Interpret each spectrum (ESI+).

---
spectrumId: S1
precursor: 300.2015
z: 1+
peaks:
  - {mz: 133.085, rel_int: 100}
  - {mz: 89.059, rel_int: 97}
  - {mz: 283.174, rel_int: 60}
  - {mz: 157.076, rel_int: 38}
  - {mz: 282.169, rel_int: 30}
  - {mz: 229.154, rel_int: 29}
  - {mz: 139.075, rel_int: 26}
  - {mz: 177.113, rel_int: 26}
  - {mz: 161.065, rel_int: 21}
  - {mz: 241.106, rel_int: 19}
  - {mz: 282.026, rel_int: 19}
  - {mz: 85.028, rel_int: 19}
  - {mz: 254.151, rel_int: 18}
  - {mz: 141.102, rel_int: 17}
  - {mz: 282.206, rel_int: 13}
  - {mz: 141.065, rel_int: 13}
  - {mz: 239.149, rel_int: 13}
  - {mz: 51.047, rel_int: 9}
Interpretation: Neutral losses: NH3 to 283.174. Assigned ions: 283.174 C12H27O7+, 239.149 C10H23O6+, 139.075 C8H11O2+, 133.085 C6H13O3+, 89.059 C4H9O2+, 85.028 C4H5O2+. Tentatively Hexaethylene glycol, OCCOCCOCCOCCOCCOCCO or a related isomer (C12H26O7, [M+NH4]+). (p = 0.60). Retention 2.6 min.
Possible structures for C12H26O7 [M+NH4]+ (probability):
  Hexaethylene glycol, OCCOCCOCCOCCOCCOCCO 0.39
  none of these 0.61

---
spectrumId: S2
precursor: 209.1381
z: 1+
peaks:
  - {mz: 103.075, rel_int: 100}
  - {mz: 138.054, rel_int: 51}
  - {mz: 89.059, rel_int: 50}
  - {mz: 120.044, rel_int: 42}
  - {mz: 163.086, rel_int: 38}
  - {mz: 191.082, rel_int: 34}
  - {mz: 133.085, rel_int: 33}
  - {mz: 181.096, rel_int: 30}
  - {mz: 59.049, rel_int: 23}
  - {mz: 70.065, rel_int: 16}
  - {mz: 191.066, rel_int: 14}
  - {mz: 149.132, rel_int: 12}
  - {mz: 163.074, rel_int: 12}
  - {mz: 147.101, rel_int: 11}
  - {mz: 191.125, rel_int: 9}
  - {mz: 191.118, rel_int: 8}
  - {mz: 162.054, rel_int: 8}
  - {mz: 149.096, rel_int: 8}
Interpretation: By mass alone: 147.101 C7H15O3+, 133.085 C6H13O3+, 103.075 C5H11O2+, 89.059 C4H9O2+, 70.065 C4H8N+, 59.049 C3H7O+. Possible markers: 133.085 (polyethylene glycol unit), 89.059 (polyethylene glycol unit), 70.065 (proline immonium). Retention 2.6 min.

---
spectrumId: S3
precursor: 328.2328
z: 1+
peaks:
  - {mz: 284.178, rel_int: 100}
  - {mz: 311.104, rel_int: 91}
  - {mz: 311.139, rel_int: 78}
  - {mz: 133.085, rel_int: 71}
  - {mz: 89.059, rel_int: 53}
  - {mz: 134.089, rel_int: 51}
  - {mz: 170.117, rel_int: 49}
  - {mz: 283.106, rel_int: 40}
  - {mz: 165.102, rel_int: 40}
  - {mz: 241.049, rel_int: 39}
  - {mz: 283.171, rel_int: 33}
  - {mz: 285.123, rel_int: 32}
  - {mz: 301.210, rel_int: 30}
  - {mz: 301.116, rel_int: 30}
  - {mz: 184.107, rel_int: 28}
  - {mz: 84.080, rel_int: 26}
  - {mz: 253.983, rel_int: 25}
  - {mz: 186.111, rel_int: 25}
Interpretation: Best ion formula, uncertain: C14H34NO7+. A better scan would help confirm this. Much of the strong signal is not assigned to this ion. Retention 2.6 min.

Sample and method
Source given for the study: environmental samples
Mass spectrometer: LTQ Orbitrap Elite
Study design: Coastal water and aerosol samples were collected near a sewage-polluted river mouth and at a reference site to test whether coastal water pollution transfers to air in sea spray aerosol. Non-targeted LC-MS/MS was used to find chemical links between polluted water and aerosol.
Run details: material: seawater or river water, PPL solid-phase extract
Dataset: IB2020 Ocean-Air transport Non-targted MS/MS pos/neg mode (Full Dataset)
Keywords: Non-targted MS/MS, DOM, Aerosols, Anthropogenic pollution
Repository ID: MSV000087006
